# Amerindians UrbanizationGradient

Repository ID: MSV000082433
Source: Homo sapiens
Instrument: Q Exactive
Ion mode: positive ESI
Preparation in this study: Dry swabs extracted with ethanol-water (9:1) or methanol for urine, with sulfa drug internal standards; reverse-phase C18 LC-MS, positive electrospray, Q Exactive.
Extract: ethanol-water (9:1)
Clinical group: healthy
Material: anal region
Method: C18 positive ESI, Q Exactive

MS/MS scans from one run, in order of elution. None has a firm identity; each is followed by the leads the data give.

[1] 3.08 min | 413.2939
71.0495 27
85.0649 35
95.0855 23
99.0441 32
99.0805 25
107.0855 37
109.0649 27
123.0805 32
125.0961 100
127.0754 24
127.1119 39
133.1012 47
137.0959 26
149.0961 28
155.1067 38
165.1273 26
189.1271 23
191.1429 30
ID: Fragments with one fitting formula: 155.1067 C9H15O2+, 127.1119 C8H15O+, 107.0855 C8H11+.

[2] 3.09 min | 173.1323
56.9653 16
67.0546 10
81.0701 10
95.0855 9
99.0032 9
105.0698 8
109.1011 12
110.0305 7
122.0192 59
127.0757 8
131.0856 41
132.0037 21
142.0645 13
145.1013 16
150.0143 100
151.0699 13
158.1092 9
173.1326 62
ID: Precursor loses C2H4 to 145.1013, C3H6 to 131.0856. Main product ions: 145.1013 C11H13+, 131.0856 C10H11+. Ion formula probably C13H17+. Some main peaks are unassigned, so the spectrum may be mixed.

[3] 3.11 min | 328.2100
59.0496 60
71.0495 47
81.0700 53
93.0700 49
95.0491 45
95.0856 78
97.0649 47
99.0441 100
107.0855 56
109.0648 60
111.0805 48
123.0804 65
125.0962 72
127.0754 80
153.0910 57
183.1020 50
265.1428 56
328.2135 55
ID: Ion formula probably C17H30NO5+. This scan alone may not settle the call. Estimated probability 0.89.

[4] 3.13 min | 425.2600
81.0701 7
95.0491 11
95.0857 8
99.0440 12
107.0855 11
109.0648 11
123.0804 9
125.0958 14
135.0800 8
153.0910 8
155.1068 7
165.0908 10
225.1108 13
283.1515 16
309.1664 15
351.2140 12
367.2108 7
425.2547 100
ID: Fragments with one fitting formula: 109.0648 C7H9O+, 107.0855 C8H11+, 95.0491 C6H7O+.

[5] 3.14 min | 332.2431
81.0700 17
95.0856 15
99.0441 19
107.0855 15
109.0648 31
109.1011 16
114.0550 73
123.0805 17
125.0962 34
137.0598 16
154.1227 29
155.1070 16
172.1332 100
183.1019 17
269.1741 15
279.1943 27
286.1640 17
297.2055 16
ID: Precursor loses H2O + NH3 to 297.2055. Fragment formulas: 279.1943 C17H27O3+, 172.1332 C9H18NO2+, 154.1227 C9H16NO+, 109.0648 C7H9O+. Ion formula probably C17H34NO5+. Estimated probability 0.78.

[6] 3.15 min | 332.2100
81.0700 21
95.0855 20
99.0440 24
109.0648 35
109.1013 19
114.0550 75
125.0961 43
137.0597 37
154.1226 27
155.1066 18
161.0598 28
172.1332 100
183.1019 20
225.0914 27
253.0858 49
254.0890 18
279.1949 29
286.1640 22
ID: Fragments with one fitting formula: 114.0550 C5H8NO2+, 109.0648 C7H9O+, 81.0700 C6H9+.

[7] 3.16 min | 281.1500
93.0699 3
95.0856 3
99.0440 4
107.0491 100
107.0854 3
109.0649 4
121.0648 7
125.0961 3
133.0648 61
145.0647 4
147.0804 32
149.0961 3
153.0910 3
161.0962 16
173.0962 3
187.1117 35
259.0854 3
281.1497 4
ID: Formula candidates: C14H21N2O4+, score 0.38.

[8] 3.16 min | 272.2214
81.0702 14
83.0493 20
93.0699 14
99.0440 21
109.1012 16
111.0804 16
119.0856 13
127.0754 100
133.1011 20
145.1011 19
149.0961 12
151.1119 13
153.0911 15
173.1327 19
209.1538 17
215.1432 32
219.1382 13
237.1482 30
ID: Fragments: 173.1327 C13H17+, 127.0754 C7H11O2+, 99.0440 C5H7O2+, 83.0493 C5H7O+. Likely formula C15H26O3 ([M+NH4]+, ion C15H30NO3+). Estimated probability 0.81.

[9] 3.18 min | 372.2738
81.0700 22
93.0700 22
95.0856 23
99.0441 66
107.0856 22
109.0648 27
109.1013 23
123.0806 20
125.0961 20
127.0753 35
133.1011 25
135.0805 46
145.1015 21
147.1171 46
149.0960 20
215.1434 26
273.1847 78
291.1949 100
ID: Likely formula C20H34O5 ([M+NH4]+, ion C20H38NO5+). This scan alone may not settle the call. Estimated probability 0.78.

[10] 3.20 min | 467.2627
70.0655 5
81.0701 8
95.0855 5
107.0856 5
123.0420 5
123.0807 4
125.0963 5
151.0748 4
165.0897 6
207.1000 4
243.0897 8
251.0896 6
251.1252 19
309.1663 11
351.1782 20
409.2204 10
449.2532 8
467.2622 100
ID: Precursor loses H2O to 449.2532. Fragments with one fitting formula: 95.0855 C7H11+, 81.0701 C6H9+, 70.0655 C4H8N+.

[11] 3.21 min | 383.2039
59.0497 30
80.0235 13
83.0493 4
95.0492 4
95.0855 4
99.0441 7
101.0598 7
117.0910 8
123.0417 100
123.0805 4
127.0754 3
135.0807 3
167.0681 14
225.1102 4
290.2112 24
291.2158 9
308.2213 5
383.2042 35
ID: Likely formula C18H32O7 ([M+Na]+, ion C18H32NaO7+). Another ion of the same compound would help confirm this. Estimated probability 0.86.

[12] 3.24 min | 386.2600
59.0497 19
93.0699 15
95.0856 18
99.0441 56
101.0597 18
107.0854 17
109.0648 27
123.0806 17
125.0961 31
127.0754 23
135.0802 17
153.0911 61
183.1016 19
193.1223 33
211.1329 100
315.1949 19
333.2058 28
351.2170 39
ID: Fragments with one fitting formula: 127.0754 C7H11O2+, 109.0648 C7H9O+, 99.0441 C5H7O2+.

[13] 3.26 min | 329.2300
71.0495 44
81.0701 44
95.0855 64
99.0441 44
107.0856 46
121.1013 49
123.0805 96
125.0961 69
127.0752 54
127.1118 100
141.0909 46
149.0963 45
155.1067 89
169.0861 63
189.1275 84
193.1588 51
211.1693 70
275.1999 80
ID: Precursor loses 3 H2O to 275.1999. Main product ions: 275.1999 C18H27O2+, 211.1693 C13H23O2+, 169.0861 C9H13O3+, 155.1067 C9H15O2+, 127.1118 C8H15O+, 95.0855 C7H11+. Likely formula C18H32O5 ([M+H]+, ion C18H33O5+). Estimated probability 0.84.

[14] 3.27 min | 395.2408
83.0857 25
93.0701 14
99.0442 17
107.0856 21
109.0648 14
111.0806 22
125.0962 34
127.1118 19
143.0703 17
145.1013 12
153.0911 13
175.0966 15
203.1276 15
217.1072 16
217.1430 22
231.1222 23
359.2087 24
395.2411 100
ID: Ion formula probably C22H35O6+. This scan alone may not settle the call. Estimated probability 0.72.

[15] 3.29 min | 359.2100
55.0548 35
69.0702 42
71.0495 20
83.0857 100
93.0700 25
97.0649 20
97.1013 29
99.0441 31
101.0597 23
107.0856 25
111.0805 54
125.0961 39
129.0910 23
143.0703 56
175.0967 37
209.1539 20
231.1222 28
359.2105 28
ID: Fragments with one fitting formula: 143.0703 C7H11O3+, 111.0805 C7H11O+, 83.0857 C6H11+.
